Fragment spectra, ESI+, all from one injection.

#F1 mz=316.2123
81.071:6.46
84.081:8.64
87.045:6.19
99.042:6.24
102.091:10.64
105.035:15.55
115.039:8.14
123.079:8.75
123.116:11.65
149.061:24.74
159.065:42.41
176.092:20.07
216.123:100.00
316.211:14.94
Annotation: Tentatively COC(=O)CCC(=O)OCCN1C(C)(C)CC(O)CC1(C)C (C16H29NO5, [M+H]+). (p = 0.52). Observed at 1.5 min.
Peaks:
  81.071: C6H9+
  84.081: C5H10N+
  102.091: C5H12NO+
  115.039: C5H7O3+
  123.079: C8H11O+
  123.116: C9H15+
  159.065: C7H11O4+
  176.092: C7H14NO4+
  216.123: C10H18NO4+
  316.211: C16H30NO5+ (precursor)
Chance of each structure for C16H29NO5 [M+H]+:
  COC(=O)CCC(=O)OCCN1C(C)(C)CC(O)CC1(C)C (0.52)
  C=C(CC(=O)OC)OOCCN1C(C)(C)CC(O)CC1(C)C (0.06)
  COC(=O)CCC(=O)OCCN1C(C)(C)CCC(O)C1(C)C (0.03)
  other (0.39)

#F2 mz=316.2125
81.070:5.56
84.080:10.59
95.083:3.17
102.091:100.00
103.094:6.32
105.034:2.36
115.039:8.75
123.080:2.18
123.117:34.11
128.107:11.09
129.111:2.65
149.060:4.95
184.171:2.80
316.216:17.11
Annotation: C16H30NO5+; most likely C16H29NO5 as [M+H]+. No structure assigned. Class: Fatty Acyls. (p = 0.90). Observed at 2.2 min.
Peaks:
  81.070: C6H9+
  84.080: C5H10N+
  102.091: C5H12NO+
  115.039: C5H7O3+
  123.117: C9H15+
  128.107: C7H14NO+
  149.060: C9H9O2+
Chance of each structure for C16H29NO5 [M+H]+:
  COC(=O)CCC(=O)OCCN1C(C)(C)CC(O)CC1(C)C (0.11)
  CC1(C)CC(OC(=O)CCCC(=O)O)CC(C)(C)N1CCO (in silico) (0.03)
  COC(=O)CCC(=O)OC1CC(C)(C)N(CCO)C(C)(C)C1 (in silico) (0.03)
  other (0.83)

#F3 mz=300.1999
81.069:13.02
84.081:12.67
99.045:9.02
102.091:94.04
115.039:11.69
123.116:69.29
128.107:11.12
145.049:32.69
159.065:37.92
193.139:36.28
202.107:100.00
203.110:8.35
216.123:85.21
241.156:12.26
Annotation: Reads as magnesium adduct ion (MgC12H31NO4Na+). (p = 0.56). Observed at 2.6 min.

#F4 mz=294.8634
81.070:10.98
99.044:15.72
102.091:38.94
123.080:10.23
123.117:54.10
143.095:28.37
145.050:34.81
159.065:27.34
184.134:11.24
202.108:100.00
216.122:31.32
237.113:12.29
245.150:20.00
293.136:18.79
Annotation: By mass alone: 81.070 C6H9+. No formula scored well. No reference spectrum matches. Observed at 2.7 min.

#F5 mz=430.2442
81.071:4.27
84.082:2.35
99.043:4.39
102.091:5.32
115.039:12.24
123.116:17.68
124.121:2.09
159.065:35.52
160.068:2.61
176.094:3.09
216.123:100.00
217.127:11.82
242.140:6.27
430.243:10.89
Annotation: [M+H]+ of C21H35NO8, probably COC(=O)CCC(=O)OCCN1C(C)(C)CC(OC(=O)CCC(=O)OC)CC1(C)C. (p = 0.78). Observed at 2.9 min.
Peaks:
  99.043: C5H7O2+
  102.091: C5H12NO+
  115.039: C5H7O3+ (piece *C(=O)CCC(=O)OC)
  123.116: C9H15+
  159.065: C7H11O4+ (piece *CCOC(=O)CCC(=O)OC)
  216.123: C10H18NO4+
  242.140: C12H20NO4+
  430.243: C21H36NO8+ (precursor)
Chance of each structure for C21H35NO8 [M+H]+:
  COC(=O)CCC(=O)OCCN1C(C)(C)CC(OC(=O)CCC(=O)OC)CC1(C)C (0.78)
  other (0.22)

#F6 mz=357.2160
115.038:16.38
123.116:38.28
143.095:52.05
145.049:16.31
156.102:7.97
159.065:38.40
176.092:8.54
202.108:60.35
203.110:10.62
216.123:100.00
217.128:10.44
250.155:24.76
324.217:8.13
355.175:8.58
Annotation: Reads as magnesium adduct ion (MgC17H34N2O2Cl+). (p = 0.51). Observed at 2.9 min.

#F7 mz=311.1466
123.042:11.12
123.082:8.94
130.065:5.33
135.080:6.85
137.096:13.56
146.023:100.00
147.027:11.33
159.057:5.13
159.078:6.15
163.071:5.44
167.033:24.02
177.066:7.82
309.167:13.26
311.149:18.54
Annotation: Ion formula probably C16H23O6+. This scan alone may not settle the call. Some main peaks are unassigned, so the spectrum may be mixed. Observed at 3.0 min.

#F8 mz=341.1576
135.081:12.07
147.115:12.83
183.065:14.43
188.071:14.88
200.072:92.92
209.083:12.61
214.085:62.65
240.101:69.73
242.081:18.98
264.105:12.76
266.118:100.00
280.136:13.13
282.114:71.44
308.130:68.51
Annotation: Ion formula probably C17H25O7+. This scan alone may not settle the call. Some main peaks are unassigned, so the spectrum may be mixed. Observed at 3.1 min.

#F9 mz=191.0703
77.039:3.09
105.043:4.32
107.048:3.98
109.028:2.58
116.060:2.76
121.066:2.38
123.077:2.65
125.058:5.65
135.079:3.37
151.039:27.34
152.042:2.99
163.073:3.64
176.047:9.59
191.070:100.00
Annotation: Tentatively Altechromone A, Cc1cc(=O)c2c(C)cc(O)cc2o1 (C11H10O3, [M+H]+). (p = 0.51). Observed at 3.2 min.
Peaks:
  77.039: C6H5+
  107.048: C7H7O+
  109.028: C6H5O2+
  121.066: C8H9O+
  135.079: C9H11O+
  151.039: C8H7O3+
  191.070: C11H11O3+ (precursor)
Chance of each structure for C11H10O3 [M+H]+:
  Altechromone A, Cc1cc(=O)c2c(C)cc(O)cc2o1 (0.51)
  7-Hydroxy-3,5-dimethyl-1H-isochromen-1-one, Cc1cc2c(C)cc(O)cc2c(=O)o1 (0.07)
  6-hydroxy-2,7-dimethylchromen-4-one, Cc1cc(=O)c2cc(O)c(C)cc2o1 (0.07)
  7-hydroxy-2,8-dimethylchromen-4-one, Cc1cc(=O)c2ccc(O)c(C)c2o1 (0.07)
  other (0.28)

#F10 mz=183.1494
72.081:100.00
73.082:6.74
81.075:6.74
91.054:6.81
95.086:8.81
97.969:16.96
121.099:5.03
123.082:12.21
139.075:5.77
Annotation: Ion formula C10H19N2O+; adduct and structure open. This scan alone may not settle the call. (p = 0.95). Observed at 3.3 min.
Peaks:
  72.081: C4H10N+
  91.054: C7H7+
  95.086: C7H11+

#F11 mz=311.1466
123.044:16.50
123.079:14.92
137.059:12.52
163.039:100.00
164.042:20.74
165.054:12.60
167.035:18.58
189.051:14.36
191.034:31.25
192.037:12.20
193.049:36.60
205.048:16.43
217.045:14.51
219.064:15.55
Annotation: C16H23O6+; most likely C16H22O6 as [M+H]+. No structure assigned. This scan alone may not settle the call. (p = 0.84). Observed at 3.4 min.
Peaks:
  123.079: C8H11O+
  163.039: C9H7O3+
  165.054: C9H9O3+
  193.049: C10H9O4+

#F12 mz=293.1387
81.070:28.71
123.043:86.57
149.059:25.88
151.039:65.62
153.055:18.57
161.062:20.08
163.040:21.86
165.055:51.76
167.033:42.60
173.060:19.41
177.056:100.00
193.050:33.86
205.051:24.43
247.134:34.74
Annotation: Ion formula C16H21O5+; adduct and structure open. Class: Macrolides and analogues. (p = 1.00). Observed at 3.8 min.
Peaks:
  81.070: C6H9+
  149.059: C9H9O2+
  151.039: C8H7O3+
  153.055: C8H9O3+
  165.055: C9H9O3+
  167.033: C8H7O4+
  173.060: C11H9O2+
  193.050: C10H9O4+
  205.051: C11H9O4+
  247.134: C15H19O3+

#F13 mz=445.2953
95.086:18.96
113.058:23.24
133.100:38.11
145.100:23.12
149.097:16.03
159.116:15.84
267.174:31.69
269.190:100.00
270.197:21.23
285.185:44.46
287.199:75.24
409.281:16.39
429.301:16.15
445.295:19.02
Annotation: Ion formula probably C27H41O5+. (p = 0.88). Observed at 4.1 min.
Peaks:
  95.086: C7H11+
  113.058: C6H9O2+
  133.100: C10H13+
  145.100: C11H13+
  159.116: C12H15+
  267.174: C19H23O+
  269.190: C19H25O+
  285.185: C19H25O2+
  287.199: C19H27O2+
  445.295: C27H41O5+ (precursor)

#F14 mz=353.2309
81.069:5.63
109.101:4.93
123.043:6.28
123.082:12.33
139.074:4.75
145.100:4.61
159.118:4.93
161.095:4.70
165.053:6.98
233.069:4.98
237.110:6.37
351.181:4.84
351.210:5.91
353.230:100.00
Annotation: Ion formula probably C18H34NaO5+. This scan alone may not settle the call. (p = 0.72). Observed at 4.2 min.
Peaks:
  81.069: C6H9+
  109.101: C8H13+
  139.074: C8H11O2+
  145.100: C11H13+
  161.095: C11H13O+
  165.053: C7H10NaO3+
  237.110: C11H18NaO4+
  353.230: C18H34NaO5+ (precursor)

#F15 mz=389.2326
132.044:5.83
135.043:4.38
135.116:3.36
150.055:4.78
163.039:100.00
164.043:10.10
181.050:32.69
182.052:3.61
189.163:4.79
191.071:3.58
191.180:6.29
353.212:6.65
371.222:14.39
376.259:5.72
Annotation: Tentatively Mer-NF5003E, CC1CCC2C(C)(C)C(O)CCC2(C)C12Cc1c(O)cc(CO)c(C=O)c1O2 or a related isomer (C23H32O5, [M+H]+). (p = 0.61). Observed at 4.4 min.
Peaks:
  135.043: C8H7O2+
  163.039: C9H7O3+
  181.050: C9H9O4+
  189.163: C14H21+
  191.180: C14H23+
  353.212: C23H29O3+
  371.222: C23H31O4+
Chance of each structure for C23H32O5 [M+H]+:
  Mer-NF5003E, CC1CCC2C(C)(C)C(O)CCC2(C)C12Cc1c(O)cc(CO)c(C=O)c1O2 (0.35)
  Myrothecisin D, CC1CCC2C(=CCC(O)C2(C)C)C1(C)Cc1c(O)cc(CO)c(C=O)c1O (0.19)
  CC1CCC2C(C)(C)C(O)CCC2(C)C12Cc1c(cc(CO)c(C=O)c1O)O2 (0.13)
  other (0.33)

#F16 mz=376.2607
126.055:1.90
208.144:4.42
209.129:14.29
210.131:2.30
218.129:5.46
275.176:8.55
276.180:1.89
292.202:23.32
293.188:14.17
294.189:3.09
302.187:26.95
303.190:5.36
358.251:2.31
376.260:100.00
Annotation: [M+H]+ of C21H33N3O3, probably CC(C)(C)C(=O)Nc1cc(NC(=O)C(C)(C)C)cc(NC(=O)C(C)(C)C)c1. Class: Benzene and substituted derivatives. (p = 0.71). Observed at 4.4 min.
Peaks:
  126.055: C6H8NO2+
  208.144: C11H18N3O+
  209.129: C11H17N2O2+
  218.129: C12H16N3O+
  275.176: C16H23N2O2+ (piece *c1cc(NC(=O)C(C)(C)C)cc(NC(=O)C(C)(C)C)c1)
  292.202: C16H26N3O2+ (piece *Nc1cc(NC(=O)C(C)(C)C)cc(NC(=O)C(C)(C)C)c1)
  302.187: C17H24N3O2+
  358.251: C21H32N3O2+
  376.260: C21H34N3O3+ (precursor)
Chance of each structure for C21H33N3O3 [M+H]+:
  CC(C)(C)C(=O)Nc1cc(NC(=O)C(C)(C)C)cc(NC(=O)C(C)(C)C)c1 (0.71)
  other (0.29)

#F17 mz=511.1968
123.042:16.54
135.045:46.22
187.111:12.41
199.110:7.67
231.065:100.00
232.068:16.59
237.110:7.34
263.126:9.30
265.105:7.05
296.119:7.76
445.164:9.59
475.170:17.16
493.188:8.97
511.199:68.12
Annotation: C28H31O9+; most likely C28H30O9 as [M+H]+. No structure assigned. This scan alone may not settle the call. (p = 0.90). Observed at 4.4 min.
Peaks:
  135.045: C8H7O2+
  187.111: C13H15O+
  199.110: C14H15O+
  231.065: C13H11O4+
  237.110: C13H17O4+
  263.126: C15H19O4+
  265.105: C14H17O5+
  445.164: C27H25O6+
  493.188: C28H29O8+
  511.199: C28H31O9+ (precursor)
Chance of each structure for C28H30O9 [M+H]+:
  Terreulactone A, COc1ccc(-c2cc3c(c(=O)o2)CC2(O)C(C)(CCC45OC(=O)C(OC)(C(=O)C24C)C5(C)C)O3)cc1 (0.31)
  Millmerranone E, COc1ccc(-c2cc3c(c(=O)o2)CC2(O)C(C)(CCC4(O)C(C)(C)C5=C(OCO5)C(=O)C24C)O3)cc1 (0.21)
  other (0.48)

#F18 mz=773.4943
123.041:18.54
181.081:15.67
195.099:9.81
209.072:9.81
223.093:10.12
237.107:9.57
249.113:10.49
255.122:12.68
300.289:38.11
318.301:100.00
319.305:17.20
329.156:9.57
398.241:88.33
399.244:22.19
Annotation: Tentatively CC(C)(C)C(=O)Nc1cc(NC(=O)C(C)(C)C)cc(NC(=O)C(C)(C)C)c1 (C21H33N3O3, [2M+Na]+). Another ion of the same compound would help confirm this. (p = 0.60). Observed at 4.5 min.
Peaks:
  300.289: C18H38NO2+
  318.301: C18H40NO3+

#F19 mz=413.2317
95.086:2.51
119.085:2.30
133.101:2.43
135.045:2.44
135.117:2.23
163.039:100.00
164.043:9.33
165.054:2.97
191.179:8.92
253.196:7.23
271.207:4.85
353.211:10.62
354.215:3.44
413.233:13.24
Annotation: Tentatively Stachybotrysin B, CC(=O)OC1CCC2(C)C(CCC(C)C23Cc2c(O)cc(CO)c(C=O)c2O3)C1(C)C or a related isomer (C25H34O6, [M+H-H2O]+). (p = 0.60). Observed at 4.8 min.
Peaks:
  163.039: C9H7O3+
  191.179: C14H23+
  253.196: C19H25+
  271.207: C19H27O+
  353.211: C23H29O3+
  413.233: C25H33O5+ (precursor)
Chance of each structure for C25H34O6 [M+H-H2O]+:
  Stachybotrysin B, CC(=O)OC1CCC2(C)C(CCC(C)C23Cc2c(O)cc(CO)c(C=O)c2O3)C1(C)C (0.06)
  Myrothecisin C, CC(=O)OC1CC=C2C(CCC(C)C2(C)Cc2c(O)cc(CO)c(C=O)c2O)C1(C)C (0.05)
  other (0.89)

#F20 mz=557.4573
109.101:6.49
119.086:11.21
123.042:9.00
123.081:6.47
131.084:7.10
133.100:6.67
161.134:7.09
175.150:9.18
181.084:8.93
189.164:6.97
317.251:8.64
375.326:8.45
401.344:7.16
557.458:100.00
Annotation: Ion formula probably C36H61O4+. (p = 0.56). Observed at 5.0 min.
Peaks:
  109.101: C8H13+
  119.086: C9H11+
  123.081: C8H11O+
  131.084: C10H11+
  133.100: C10H13+
  189.164: C14H21+
  375.326: C25H43O2+
  401.344: C27H45O2+
  557.458: C36H61O4+ (precursor)

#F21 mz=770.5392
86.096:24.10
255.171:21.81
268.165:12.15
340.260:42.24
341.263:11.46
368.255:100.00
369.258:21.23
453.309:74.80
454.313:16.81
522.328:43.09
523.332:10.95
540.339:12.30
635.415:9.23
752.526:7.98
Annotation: Tentatively CCCCCCCC(=O)NCC(=O)NC(C)C(=O)NC(CC(C)C)C(=O)NC(C)(C)C(=O)NC(CO)C(=O)NC(C(=O)NC(CO)CC(C)C)C(C)CC or a related isomer (C38H71N7O9, [M+H]+). (p = 0.52). Observed at 5.0 min.
Peaks:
  86.096: C5H12N+
  255.171: C13H23N2O3+
  268.165: C13H22N3O3+
  340.260: C18H34N3O3+
  453.309: C23H41N4O5+
  522.328: C26H44N5O6+
  540.339: C26H46N5O7+
  752.526: C38H70N7O8+
Chance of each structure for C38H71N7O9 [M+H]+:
  CCCCCCCC(=O)NCC(=O)NC(C)C(=O)NC(CC(C)C)C(=O)NC(C)(C)C(=O)NC(CO)C(=O)NC(C(=O)NC(CO)CC(C)C)C(C)CC (0.23)
  other (0.77)

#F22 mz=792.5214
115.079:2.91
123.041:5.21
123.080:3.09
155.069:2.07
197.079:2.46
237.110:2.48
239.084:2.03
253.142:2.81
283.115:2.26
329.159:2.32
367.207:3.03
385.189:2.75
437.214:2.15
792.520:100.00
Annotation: Tentatively CCCCCCCC(=O)NCC(=O)NC(C)C(=O)NC(CC(C)C)C(=O)NC(C)(C)C(=O)NC(CO)C(=O)NC(C(=O)NC(CO)CC(C)C)C(C)CC or a related isomer (C38H71N7O9, [M+Na]+). Another ion of the same compound would help confirm this. (p = 0.52). Observed at 5.0 min.
Peaks:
  123.080: C8H11O+
  792.520: C38H71N7NaO9+ (precursor)

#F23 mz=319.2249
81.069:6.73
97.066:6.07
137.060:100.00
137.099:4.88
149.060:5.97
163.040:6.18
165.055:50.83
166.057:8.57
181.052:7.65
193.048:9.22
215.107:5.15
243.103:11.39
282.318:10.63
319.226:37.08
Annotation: Ion formula probably C20H31O3+. This scan alone may not settle the call. (p = 0.72). Observed at 5.0 min.
Peaks:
  81.069: C6H9+
  97.066: C6H9O+
  149.060: C9H9O2+
  165.055: C9H9O3+
  319.226: C20H31O3+ (precursor)
Chance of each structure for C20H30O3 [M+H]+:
  CC1CC2=CC(=O)CCC2(C)C2C(O)CC3(C)C(O)CCC3C12 (0.08)
  CC12CCC(=O)C=C1CCC1C2CCC2(C)C1CC(O)C2(C)O (0.03)
  CC1CCC2C3CCC4=CC(=O)CCC4(C)C3CCC12C(O)O (0.03)
  CC12CCC(=O)C=C1CCC1C2C(CO)CC2(C)C(O)CCC12 (0.03)
  other (0.83)

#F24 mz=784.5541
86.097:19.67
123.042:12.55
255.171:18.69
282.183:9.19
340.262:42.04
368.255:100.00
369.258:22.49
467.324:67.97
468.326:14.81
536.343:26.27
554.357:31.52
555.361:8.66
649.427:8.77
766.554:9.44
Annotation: Tentatively CCCCCCCC(=O)NCC(=O)NC(C)C(=O)NC(CC(C)C)C(=O)NC(C)(CC)C(=O)NC(CO)C(=O)NC(C(=O)NC(CO)CC(C)C)C(C)CC or a related isomer (C39H73N7O9, [M+H]+). Class: Polypeptides. (p = 0.52). Observed at 5.1 min.
Peaks:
  86.097: C5H12N+
  255.171: C13H23N2O3+
  340.262: C23H34NO+
  554.357: C27H48N5O7+
Chance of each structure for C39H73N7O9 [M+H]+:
  CCCCCCCC(=O)NCC(=O)NC(C)C(=O)NC(CC(C)C)C(=O)NC(C)(CC)C(=O)NC(CO)C(=O)NC(C(=O)NC(CO)CC(C)C)C(C)CC (0.26)
  other (0.74)

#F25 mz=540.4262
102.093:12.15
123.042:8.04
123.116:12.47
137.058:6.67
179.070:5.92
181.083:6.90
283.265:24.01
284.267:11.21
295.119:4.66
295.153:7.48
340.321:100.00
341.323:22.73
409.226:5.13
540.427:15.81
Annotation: C31H58NO6+; most likely C31H57NO6 as [M+H]+. No structure assigned. (p = 0.77). Observed at 5.3 min.
Peaks:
  123.116: C9H15+
  179.070: C10H11O3+
  283.265: C18H35O2+
  295.153: C16H23O5+
  340.321: C21H42NO2+
  540.427: C31H58NO6+ (precursor)
Chance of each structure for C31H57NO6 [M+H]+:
  CCCCCCCCCCCCCCCC(=O)OCCN1C(C)(C)CC(OC(=O)CCC(=O)O)CC1(C)C (in silico) (0.23)
  other (0.77)

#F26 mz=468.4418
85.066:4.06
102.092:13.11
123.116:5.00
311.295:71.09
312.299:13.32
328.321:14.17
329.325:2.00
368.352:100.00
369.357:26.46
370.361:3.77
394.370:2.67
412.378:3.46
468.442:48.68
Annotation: Tentatively CCCCCCCCCCCCCCCCCC(=O)OCCN1C(C)(C)CC(O)CC1(C)C or a related isomer (C29H57NO3, [M+H]+). (p = 0.63). Observed at 5.5 min.
Peaks:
  85.066: C5H9O+
  102.092: C5H12NO+
  123.116: C9H15+
  311.295: C20H39O2+
  328.321: C20H42NO2+
  368.352: C23H46NO2+
  468.442: C29H58NO3+ (precursor)
Chance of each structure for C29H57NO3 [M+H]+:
  CCCCCCCCCCCCCCCCCC(=O)OCCN1C(C)(C)CC(O)CC1(C)C (0.63)
  other (0.37)

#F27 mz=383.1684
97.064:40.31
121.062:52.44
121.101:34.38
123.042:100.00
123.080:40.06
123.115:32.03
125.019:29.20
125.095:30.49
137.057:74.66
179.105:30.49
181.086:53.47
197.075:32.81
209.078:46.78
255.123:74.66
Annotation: Ion formula probably C19H27O8+. This scan alone may not settle the call. Some main peaks are unassigned, so the spectrum may be mixed. Observed at 5.6 min.

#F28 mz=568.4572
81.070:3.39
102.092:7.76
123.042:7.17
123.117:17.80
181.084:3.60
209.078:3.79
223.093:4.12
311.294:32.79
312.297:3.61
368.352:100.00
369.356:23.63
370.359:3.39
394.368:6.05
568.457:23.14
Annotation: C33H62NO6+; most likely C33H61NO6 as [M+H]+. No structure assigned. (p = 0.82). Observed at 5.6 min.
Peaks:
  102.092: C5H12NO+
  123.117: C9H15+
  311.294: C20H39O2+
  368.352: C23H46NO2+
  394.368: C25H48NO2+
  568.457: C33H62NO6+ (precursor)
Chance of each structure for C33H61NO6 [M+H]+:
  CCCCCCCCCCCCCCCCCC(=O)OCCN1C(C)(C)CC(OC(=O)CCC(=O)O)CC1(C)C (in silico) (0.21)
  other (0.79)

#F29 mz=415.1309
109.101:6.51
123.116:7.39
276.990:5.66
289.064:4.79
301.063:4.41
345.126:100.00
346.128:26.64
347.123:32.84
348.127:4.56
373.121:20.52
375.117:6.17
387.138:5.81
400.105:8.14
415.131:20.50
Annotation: C23H24ClO5+; most likely C23H23ClO5 as [M+H]+. No structure assigned. (p = 0.76). Observed at 5.7 min.
Peaks:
  109.101: C8H13+
  123.116: C9H15+
  276.990: C13H6ClO5+
  289.064: C16H14ClO3+
  301.063: C17H14ClO3+
  345.126: C20H22ClO3+
  373.121: C21H22ClO4+
  387.138: C22H24ClO4+
  415.131: C23H24ClO5+ (precursor)
Chance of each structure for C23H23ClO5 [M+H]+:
  Rubrorotiorin, CCC(C)C=C(C)C=CC1=CC2=C(Cl)C(=O)C3(C)OC(=O)C(C(C)=O)=C3C2=CO1 (0.35)
  CCC(C)C=C(C)C=CC1=CC2=C(Cl)C3=C(C(C)=O)C(=O)OC3(C)C(=O)C2=CO1 (0.16)
  other (0.49)

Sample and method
Instrument: impact HD
Method: LC-MS/MS, Bruker impact HD
Run type: blank
Title: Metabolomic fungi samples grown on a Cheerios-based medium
